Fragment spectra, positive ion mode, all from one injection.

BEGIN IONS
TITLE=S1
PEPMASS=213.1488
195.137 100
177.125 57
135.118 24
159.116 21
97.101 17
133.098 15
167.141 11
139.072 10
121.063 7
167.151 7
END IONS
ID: Neutral losses: 3 H2O to 159.116. Low-mass fragments fit 135.118 C10H15+, 97.101 C7H13+. Elutes at 15.3 min.

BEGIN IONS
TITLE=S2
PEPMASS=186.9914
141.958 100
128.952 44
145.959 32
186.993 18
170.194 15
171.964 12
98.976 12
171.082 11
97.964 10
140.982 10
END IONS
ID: Likely inorganic or metal-containing ion. Elutes at 15.3 min.

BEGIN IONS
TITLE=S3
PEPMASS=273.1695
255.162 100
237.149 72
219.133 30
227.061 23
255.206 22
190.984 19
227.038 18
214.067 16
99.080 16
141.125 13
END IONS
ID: Likely formula C14H24O5 ([M+H]+, ion C14H25O5+). Elutes at 15.3 min.

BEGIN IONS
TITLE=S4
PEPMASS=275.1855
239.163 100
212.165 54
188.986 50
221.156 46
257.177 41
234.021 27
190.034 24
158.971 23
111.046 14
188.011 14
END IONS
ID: No annotation. Elutes at 15.3 min.

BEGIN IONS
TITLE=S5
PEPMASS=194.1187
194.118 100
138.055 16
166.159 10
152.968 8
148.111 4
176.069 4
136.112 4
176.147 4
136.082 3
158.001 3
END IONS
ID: Best ion formula, uncertain: C11H16NO2+. Elutes at 15.3 min.

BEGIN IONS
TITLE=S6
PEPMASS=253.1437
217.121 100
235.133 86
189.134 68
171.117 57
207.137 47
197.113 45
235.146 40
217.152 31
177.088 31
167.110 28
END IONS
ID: Likely formula C14H20O4 ([M+H]+, ion C14H21O4+). Elutes at 15.4 min.

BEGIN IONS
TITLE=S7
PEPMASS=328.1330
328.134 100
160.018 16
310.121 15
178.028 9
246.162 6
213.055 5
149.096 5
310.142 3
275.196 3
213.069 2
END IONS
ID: Neutral losses: H2O to 310.121. Formula candidates: C14H22N3O4S+ (69% of fragment height). Elutes at 15.3 min.

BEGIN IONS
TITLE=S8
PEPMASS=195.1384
195.139 100 C12H19O2+ precursor
135.117 85 C10H15+
177.128 34 C12H17O+
149.023 21
177.164 20
149.133 19 C11H17+
125.059 17 C7H9O2+
139.075 16 C8H11O2+
167.068 14
149.054 10
END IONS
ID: Likely formula C12H18O2 ([M+H]+, ion C12H19O2+). Elutes at 15.4 min.

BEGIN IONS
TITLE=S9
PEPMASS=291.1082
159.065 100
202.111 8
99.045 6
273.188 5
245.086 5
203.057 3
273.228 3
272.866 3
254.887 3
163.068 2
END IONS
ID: Neutral losses: C5H8O4 to 159.065. Low-mass fragments fit 99.045 C5H7O2+. Formula candidates: C13H15N4O4+ (49% of fragment height). Elutes at 15.3 min.

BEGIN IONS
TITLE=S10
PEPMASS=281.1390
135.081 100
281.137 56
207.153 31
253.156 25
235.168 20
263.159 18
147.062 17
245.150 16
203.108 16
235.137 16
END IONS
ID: Likely formula C15H20O5 ([M+H]+, ion C15H21O5+). Elutes at 15.4 min.

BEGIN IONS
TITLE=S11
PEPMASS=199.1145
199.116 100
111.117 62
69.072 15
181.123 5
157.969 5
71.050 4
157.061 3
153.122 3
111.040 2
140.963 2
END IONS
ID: Low-mass fragments fit 111.117 C8H15+, 71.050 C4H7O+. Formula candidates: C11H19OS+ (26% of fragment height). Elutes at 15.4 min.

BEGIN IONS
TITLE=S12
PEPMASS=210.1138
150.091 100 C9H12NO+
210.112 95 C11H16NO3+ precursor
182.116 41
164.107 34 C10H14NO+
168.097 6
140.041 5
136.116 5
150.134 2
END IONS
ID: Ion formula C11H16NO3+; adduct and structure open. This scan alone may not settle the call. Elutes at 15.4 min.

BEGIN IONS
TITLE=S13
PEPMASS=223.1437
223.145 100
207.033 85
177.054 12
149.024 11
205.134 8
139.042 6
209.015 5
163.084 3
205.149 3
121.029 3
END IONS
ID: Likely siloxane background ion. Elutes at 15.4 min.

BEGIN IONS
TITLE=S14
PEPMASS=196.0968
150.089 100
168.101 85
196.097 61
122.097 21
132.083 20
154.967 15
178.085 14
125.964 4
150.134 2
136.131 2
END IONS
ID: Ion formula C10H14NO3+; adduct and structure open. This scan alone may not settle the call. Elutes at 15.4 min.

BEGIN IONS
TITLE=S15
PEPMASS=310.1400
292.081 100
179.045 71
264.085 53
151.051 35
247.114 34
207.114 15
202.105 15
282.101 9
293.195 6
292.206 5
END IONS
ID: Likely calcium adduct ion: CaC14H26N2OS+. Elutes at 15.4 min.

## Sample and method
Species: Aspergillus sydowii
Instrument: TripleTOF 5600
Material: culture supernatant
Strain: EXF-12860
Method: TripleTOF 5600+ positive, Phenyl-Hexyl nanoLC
Treatment: 1 M NaCl (optimal)
Time: 4 days
Title: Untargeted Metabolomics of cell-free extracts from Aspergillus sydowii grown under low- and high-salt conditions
Keywords: untargeted metabolomics, exometabolome, aspergillus
